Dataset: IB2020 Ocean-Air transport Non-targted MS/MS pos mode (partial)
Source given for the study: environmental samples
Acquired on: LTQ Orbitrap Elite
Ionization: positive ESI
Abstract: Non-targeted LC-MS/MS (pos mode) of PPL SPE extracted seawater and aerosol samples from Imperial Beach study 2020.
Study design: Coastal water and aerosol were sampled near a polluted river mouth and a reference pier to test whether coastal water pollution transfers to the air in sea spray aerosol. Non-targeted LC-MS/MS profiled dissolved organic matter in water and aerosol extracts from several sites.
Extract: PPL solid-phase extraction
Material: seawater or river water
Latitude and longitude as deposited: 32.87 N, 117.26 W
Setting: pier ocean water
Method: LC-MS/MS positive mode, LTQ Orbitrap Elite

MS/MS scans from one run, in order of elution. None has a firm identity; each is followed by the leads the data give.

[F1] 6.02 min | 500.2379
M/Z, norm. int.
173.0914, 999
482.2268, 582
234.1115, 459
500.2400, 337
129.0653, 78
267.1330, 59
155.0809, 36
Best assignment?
Best ion formula, uncertain: C26H34N3O7+. Class: Benzene and substituted derivatives. (p = 0.66).
Fragment ions: 500.2400 C26H34N3O7+ (precursor) | 482.2268 C26H32N3O6+ loss of H2O | 267.1330 C13H19N2O4+ | 234.1115 C13H16NO3+ | 173.0914 C7H13N2O3+ | 129.0653 C5H9N2O2+

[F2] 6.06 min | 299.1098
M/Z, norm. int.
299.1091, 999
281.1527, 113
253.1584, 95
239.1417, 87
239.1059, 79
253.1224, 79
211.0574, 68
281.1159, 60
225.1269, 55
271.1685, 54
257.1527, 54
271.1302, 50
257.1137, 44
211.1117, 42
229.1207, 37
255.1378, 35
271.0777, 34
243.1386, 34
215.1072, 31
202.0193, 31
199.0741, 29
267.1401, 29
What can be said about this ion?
Reads as calcium adduct ion (CaC12H23N2O2S+). (p = 0.62)

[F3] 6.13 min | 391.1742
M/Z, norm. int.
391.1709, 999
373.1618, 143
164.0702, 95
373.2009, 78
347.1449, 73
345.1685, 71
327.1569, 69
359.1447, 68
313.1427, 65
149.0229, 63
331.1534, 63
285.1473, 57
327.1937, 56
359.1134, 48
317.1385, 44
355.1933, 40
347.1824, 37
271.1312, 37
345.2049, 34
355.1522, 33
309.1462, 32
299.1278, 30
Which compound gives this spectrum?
Neutral losses: H2O to 373.1618, CO2 to 347.1824, CH2O2 to 345.1685, CH2O2 + H2O to 327.1569.

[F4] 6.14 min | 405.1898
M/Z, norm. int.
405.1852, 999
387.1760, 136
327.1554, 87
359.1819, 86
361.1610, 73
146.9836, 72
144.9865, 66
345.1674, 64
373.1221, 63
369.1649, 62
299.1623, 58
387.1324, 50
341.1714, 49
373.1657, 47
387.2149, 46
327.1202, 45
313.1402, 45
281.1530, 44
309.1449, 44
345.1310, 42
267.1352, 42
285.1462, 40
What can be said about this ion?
Neutral losses: CH2O2 to 359.1819, C2H4O2 to 345.1674, CH2O2 + H2O to 341.1714.

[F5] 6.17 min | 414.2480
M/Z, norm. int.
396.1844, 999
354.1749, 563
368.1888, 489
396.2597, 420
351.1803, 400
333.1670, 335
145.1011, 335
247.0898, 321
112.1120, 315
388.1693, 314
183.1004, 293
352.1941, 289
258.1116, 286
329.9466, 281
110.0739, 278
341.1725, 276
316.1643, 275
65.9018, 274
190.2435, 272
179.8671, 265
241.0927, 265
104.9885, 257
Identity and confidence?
Best ion formula, uncertain: C21H36NO7+. A better scan would help confirm this.

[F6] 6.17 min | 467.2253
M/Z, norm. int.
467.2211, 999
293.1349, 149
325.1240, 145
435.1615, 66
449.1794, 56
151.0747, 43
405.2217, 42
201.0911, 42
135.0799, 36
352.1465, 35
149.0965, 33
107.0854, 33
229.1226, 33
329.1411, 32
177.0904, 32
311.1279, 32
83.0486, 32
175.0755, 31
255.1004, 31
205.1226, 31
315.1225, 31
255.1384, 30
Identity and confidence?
Fragments with one fitting formula: 151.0747 C9H11O2+, 135.0799 C9H11O+, 107.0854 C8H11+, 83.0486 C5H7O+.

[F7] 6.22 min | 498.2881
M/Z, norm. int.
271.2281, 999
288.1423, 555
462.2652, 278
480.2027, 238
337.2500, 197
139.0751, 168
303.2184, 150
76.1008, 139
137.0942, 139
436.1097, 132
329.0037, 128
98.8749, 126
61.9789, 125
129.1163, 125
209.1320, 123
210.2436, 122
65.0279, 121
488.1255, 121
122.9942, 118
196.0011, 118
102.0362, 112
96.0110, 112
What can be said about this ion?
Best ion formula, uncertain: C26H44NO6S+. Class: Steroids and steroid derivatives. (p = 0.73).
Fragment ions: 462.2652 C26H40NO4S+ loss of 2 H2O | 303.2184 C19H29NO2+• | 288.1423 C13H22NO6+ | 271.2281 C19H29N+• | 209.1320 C16H17+ | 139.0751 C8H11O2+ | 102.0362 C4H8NS+ | 96.0110 CH6NO2S+

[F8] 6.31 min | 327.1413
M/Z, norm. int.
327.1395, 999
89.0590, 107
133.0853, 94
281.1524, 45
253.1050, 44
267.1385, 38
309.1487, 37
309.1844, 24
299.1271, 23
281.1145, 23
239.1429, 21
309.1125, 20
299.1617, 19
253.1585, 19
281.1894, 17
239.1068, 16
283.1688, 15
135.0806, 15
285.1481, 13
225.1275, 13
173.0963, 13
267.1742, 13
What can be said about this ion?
Best ion formula, uncertain: C14H24NaO7+. A better scan would help confirm this.

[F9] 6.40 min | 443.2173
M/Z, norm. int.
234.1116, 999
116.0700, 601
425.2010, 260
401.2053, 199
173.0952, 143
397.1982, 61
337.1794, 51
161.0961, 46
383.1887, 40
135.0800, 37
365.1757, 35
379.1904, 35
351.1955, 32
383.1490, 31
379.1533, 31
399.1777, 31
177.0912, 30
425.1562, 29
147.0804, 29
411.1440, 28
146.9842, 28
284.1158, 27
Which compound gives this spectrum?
Tentative formulas, best first: C24H31N2O6+ 0.46. Neutral losses: C2H2O to 401.2053. Fragments with one fitting formula: 116.0700 C5H10NO2+.

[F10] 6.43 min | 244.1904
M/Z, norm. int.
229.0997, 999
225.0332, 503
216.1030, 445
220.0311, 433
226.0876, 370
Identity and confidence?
Best ion formula, uncertain: C13H26NO3+. A better scan would help confirm this.

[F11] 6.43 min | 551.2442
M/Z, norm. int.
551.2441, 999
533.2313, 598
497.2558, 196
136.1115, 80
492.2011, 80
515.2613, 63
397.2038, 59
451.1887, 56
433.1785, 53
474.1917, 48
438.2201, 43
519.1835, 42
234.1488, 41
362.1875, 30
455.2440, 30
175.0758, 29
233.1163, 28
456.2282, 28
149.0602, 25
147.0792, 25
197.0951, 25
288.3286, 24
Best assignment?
Neutral losses: H2O to 533.2313. Fragments with one fitting formula: 136.1115 C9H14N+.

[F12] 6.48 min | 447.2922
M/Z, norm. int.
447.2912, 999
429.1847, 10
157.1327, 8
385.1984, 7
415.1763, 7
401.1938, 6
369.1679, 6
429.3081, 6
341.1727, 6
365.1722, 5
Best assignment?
Best ion formula, uncertain: C21H44NaO8+. Another ion of the same compound would help confirm this.

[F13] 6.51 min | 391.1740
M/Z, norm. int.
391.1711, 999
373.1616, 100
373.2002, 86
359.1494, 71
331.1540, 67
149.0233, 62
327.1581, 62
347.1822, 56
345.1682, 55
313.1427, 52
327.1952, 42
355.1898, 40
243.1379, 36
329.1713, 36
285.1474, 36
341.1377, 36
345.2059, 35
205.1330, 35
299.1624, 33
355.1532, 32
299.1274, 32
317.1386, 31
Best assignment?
Composition C21H27O7+; not identified further. A better scan would help confirm this.

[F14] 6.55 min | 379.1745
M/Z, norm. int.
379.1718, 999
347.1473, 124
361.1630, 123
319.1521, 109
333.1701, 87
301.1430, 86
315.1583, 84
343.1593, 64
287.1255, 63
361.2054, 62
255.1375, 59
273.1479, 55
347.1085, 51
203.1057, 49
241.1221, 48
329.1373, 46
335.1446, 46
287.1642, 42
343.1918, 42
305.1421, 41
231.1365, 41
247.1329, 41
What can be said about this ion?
C20H27O7+; most likely C20H26O7 as [M+H]+. No structure assigned. (p = 0.84).
Fragment ions: 379.1718 C20H27O7+ (precursor) | 361.1630 C20H25O6+ loss of H2O | 347.1473 C19H23O6+ loss of CH4O | 329.1373 C19H21O5+ loss of CH6O2 | 319.1521 C18H23O5+ loss of C2H4O2 | 315.1583 C19H23O4+ loss of CH2O2 + H2O | 301.1430 C18H21O4+ loss of C2H6O3 | 273.1479 C17H21O3+ loss of C3H6O4 | 255.1375 C17H19O2+ loss of C3H8O5 | 241.1221 C16H17O2+ loss of C4H10O5 | 231.1365 C15H19O2+ loss of C5H8O5 | 203.1057 C13H15O2+ loss of C7H12O5

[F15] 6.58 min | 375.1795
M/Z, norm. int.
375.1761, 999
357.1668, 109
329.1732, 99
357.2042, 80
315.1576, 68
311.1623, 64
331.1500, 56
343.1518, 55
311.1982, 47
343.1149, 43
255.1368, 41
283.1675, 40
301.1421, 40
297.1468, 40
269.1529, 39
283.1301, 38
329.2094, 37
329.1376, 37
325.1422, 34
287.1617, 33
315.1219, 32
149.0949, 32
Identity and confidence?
Neutral losses: H2O to 357.1668, CH2O2 to 329.1732, C2H4O2 to 315.1576, CH2O2 + H2O to 311.1623.

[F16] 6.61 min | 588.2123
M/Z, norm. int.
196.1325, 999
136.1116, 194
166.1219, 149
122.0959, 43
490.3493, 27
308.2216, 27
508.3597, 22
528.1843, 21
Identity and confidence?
Fragments with one fitting formula: 166.1219 C10H16NO+, 136.1116 C9H14N+.

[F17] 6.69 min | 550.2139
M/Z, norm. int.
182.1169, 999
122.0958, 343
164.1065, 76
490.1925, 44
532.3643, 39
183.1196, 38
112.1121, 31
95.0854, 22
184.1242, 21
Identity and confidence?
Fragments with one fitting formula: 164.1065 C10H14NO+, 122.0958 C8H12N+.

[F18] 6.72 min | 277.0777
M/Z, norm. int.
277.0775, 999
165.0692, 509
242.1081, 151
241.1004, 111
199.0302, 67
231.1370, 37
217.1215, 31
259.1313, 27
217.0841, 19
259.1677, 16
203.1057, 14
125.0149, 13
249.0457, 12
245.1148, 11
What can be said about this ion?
[M+H-H2O]+ of C19H15ClO; best candidate, uncertain: (2-Chlorophenyl)diphenylmethanol, OC(c1ccccc1)(c1ccccc1)c1ccccc1Cl. Class: Triphenyl compounds. (p = 0.68).
Fragment ions: 277.0775 C19H14Cl+ (precursor) | 242.1081 C19H14+• | 241.1004 C19H13+ loss of HCl | 199.0302 C13H8Cl+ loss of C6H6 | 165.0692 C13H9+ loss of C6H5Cl
Possible structures (probability): 0.68 (2-Chlorophenyl)diphenylmethanol, OC(c1ccccc1)(c1ccccc1)c1ccccc1Cl as [M+H-H2O]+ | 0.07 (4-chlorophenyl)-diphenylmethanol, OC(c1ccccc1)(c1ccccc1)c1ccc(Cl)cc1 as [M+H-H2O]+ | 0.07 9-(2-chlorophenyl)-9H-fluorene, Clc1ccccc1C1c2ccccc2-c2ccccc21 as [M+H]+ | 0.18 other

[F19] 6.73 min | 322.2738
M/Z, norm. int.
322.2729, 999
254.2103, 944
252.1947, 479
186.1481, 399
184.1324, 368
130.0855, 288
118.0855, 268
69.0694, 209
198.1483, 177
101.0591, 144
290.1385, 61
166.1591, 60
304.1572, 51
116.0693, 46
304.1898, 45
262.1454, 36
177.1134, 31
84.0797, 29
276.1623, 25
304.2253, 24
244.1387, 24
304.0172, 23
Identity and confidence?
C20H36NO2+; most likely C20H35NO2 as [M+H]+. No structure assigned. (p = 0.87).
Fragment ions: 322.2729 C20H36NO2+ (precursor) | 254.2103 C15H28NO2+ loss of C5H8 | 252.1947 C15H26NO2+ loss of C5H10 | 198.1483 C11H20NO2+ loss of C9H16 | 186.1481 C10H20NO2+ loss of C10H16 | 184.1324 C10H18NO2+ loss of C10H18 | 166.1591 C11H20N+ loss of C9H16O2 | 130.0855 C6H12NO2+ loss of C14H24 | 118.0855 C5H12NO2+ | 116.0693 C5H10NO2+ | 101.0591 C5H9O2+ | 69.0694 C5H9+

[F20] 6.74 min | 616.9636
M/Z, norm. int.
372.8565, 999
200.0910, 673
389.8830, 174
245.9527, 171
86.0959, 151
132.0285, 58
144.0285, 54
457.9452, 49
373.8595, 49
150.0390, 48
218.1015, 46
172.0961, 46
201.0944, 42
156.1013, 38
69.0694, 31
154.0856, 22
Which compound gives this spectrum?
Fragments with one fitting formula: 144.0285 C5H6NO4+, 86.0959 C5H12N+. Possible markers: 86.0959 (leucine or isoleucine immonium).

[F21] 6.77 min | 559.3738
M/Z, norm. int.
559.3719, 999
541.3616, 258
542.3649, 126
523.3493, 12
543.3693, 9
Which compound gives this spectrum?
Best ion formula, uncertain: C32H51N2O6+. (p = 0.57).
Fragment ions: 559.3719 C32H51N2O6+ (precursor) | 541.3616 C32H49N2O5+ loss of H2O | 523.3493 C32H47N2O4+ loss of 2 H2O
Possible structures for C32H50N2O6 [M+H]+ (probability): 0.12 CC1CC(C)CC(C)C(O)C(C#N)=CC=CCC(C2CCCC2C(=O)N2CCOCC2)OC(=O)CC(O)C(C)C1 | 0.04 CC1(C)CC(C(CC(=O)O)NC(=O)CON=C2C=C3CCC4C(CCC5(C)C4CCC5(C)O)C3(C)CC2)CCO1 | 0.84 other

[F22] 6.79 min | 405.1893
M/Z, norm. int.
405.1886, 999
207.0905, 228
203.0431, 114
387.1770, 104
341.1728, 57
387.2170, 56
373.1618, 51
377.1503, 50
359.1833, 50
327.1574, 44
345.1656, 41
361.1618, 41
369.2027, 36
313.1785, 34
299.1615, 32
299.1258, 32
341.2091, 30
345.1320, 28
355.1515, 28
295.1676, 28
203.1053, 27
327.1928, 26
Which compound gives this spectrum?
Composition C22H29O7+; not identified further. A better scan would help confirm this.
